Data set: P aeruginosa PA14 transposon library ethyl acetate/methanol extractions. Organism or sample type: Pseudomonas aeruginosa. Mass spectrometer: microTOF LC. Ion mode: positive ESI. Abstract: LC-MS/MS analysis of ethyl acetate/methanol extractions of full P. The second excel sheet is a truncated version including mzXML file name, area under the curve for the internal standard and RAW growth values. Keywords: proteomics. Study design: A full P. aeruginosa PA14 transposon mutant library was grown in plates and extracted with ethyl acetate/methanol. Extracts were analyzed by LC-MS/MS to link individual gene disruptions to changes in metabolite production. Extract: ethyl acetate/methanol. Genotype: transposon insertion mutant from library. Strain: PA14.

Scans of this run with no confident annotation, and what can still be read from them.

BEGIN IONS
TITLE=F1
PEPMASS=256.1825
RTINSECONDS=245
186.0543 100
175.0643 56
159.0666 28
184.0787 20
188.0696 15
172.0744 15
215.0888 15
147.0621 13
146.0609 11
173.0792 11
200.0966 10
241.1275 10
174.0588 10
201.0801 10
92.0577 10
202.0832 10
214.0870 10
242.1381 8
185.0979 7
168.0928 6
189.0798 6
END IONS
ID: Probably not a sample metabolite as such: calcium adduct ion, CaC12H28N2O+.

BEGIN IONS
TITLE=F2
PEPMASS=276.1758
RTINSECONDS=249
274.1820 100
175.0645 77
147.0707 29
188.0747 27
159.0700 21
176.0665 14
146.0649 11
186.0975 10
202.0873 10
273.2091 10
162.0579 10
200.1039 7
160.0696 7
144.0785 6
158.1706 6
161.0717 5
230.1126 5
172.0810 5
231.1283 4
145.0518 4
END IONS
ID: Probably not a sample metabolite as such: calcium adduct ion, CaC16H28O+.

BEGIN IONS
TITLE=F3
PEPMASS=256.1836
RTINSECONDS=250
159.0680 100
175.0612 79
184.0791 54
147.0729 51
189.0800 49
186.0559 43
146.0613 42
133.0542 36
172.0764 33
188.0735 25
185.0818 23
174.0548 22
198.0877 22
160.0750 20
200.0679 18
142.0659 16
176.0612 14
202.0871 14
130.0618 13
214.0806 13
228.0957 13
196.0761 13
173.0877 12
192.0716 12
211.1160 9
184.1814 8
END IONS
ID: Probably not a sample metabolite as such: calcium adduct ion, CaC12H28N2O+.

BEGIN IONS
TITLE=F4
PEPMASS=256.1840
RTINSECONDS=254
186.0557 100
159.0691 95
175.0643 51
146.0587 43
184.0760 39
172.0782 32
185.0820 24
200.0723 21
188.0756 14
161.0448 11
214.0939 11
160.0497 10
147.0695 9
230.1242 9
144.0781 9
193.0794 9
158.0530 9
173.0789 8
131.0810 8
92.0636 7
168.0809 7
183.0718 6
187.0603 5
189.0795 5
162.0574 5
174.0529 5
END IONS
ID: Probably not a sample metabolite as such: calcium adduct ion, CaC12H28N2O+. A better scan would help confirm this.

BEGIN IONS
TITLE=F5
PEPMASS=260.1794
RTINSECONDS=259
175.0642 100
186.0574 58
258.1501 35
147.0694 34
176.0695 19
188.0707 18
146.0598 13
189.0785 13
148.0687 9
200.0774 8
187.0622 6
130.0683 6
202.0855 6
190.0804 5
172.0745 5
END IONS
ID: Probably not a sample metabolite as such: calcium adduct ion, CaC11H28N2O2+.

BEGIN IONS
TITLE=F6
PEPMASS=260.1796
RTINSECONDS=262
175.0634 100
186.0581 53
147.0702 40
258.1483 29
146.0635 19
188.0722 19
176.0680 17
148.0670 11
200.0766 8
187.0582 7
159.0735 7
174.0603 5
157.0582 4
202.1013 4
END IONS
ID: Probably not a sample metabolite as such: calcium adduct ion, CaC11H28N2O2+.

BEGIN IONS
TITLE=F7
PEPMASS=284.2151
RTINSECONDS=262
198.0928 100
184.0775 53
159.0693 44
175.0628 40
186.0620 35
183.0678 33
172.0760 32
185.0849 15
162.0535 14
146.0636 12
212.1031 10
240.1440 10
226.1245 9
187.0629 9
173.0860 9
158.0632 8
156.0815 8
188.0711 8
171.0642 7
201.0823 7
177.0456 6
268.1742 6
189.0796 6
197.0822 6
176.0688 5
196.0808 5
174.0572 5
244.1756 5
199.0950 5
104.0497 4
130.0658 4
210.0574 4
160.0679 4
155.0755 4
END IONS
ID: Probably not a sample metabolite as such: calcium adduct ion, CaC14H32N2O+.

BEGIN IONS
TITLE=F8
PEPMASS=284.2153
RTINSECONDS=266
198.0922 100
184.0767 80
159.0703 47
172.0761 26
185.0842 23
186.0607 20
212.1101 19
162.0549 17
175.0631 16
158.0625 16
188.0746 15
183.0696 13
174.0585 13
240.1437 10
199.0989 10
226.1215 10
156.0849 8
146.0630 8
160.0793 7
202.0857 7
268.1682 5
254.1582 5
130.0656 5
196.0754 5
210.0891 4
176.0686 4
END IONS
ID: Probably not a sample metabolite as such: calcium adduct ion, CaC14H32N2O+.
